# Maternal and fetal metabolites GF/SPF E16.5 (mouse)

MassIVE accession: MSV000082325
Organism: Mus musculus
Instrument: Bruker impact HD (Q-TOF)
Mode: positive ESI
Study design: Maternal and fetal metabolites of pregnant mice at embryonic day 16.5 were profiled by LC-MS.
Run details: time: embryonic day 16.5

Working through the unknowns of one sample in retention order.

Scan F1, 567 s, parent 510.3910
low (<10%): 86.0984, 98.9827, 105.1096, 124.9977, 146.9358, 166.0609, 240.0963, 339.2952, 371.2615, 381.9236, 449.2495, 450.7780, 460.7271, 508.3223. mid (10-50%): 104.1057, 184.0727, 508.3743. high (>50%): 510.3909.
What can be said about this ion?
Likely formula C26H56NO6P ([M+H]+, ion C26H57NO6P+). (p = 0.94).
Annotated peaks: 510.3909: C26H57NO6P+ precursor; 240.0963: C8H19NO5P+; 184.0727: C5H15NO4P+; 166.0609: C5H13NO3P+; 124.9977: C2H6O4P+; 104.1057: C5H14NO+; 98.9827: H4O4P+

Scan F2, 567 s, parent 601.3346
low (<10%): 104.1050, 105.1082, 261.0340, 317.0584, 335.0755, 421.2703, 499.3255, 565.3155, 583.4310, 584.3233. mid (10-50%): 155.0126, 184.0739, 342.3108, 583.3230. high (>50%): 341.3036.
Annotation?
Likely the lipid LPI 18:0 (C27H53O12P, [M+H]+). (p = 0.90).
Annotated peaks: 583.3230: C27H52O11P+ (loss of H2O); 499.3255: C27H47O8+; 421.2703: C21H42O6P+; 341.3036: C21H41O3+

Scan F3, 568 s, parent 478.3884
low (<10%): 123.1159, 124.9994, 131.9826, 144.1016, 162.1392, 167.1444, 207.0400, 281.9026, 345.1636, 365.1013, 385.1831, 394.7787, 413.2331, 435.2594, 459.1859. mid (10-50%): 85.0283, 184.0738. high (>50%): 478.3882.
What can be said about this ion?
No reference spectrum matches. Ranked ion formulas (unconfirmed): C29H52NO4+, score 0.15. By mass alone: 123.1159 C9H15+, 85.0283 C4H5O2+.

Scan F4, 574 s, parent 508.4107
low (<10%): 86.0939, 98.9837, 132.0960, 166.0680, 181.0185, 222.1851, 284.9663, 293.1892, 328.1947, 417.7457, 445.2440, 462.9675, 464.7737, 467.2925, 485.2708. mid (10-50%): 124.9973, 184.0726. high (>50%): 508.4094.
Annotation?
Best ion formula, uncertain: C27H59NO5P+. (p = 0.57).
Annotated peaks: 508.4094: C27H59NO5P+ precursor; 222.1851: C14H24NO+; 184.0726: C5H15NO4P+; 98.9837: H4O4P+

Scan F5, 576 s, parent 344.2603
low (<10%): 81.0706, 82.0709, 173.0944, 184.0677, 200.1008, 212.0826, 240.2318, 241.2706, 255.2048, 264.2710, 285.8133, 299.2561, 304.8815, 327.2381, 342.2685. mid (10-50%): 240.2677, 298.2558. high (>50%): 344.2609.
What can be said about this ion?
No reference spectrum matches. No confident formula. Losses from the precursor: CH2O2 to 298.2558. By mass alone: 81.0706 C6H9+.

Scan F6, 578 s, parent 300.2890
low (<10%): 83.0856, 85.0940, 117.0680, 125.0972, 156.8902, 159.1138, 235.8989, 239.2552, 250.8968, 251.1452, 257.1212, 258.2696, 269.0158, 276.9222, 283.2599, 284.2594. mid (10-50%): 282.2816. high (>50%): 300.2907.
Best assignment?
The ion is C18H38NO2+.

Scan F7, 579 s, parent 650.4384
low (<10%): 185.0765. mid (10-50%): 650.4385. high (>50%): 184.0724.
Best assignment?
Tentatively the lipid PC 25:1;O (C33H64NO9P, [M+H]+). A better scan would help confirm this. (p = 0.69).
Annotated peaks: 650.4385: C33H65NO9P+ precursor; 184.0724: C5H15NO4P+

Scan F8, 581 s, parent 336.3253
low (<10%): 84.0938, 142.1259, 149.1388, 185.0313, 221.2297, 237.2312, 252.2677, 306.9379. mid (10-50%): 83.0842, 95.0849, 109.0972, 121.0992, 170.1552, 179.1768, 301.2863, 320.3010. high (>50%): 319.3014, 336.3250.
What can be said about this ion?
The ion is C22H42NO+. A better scan would help confirm this.
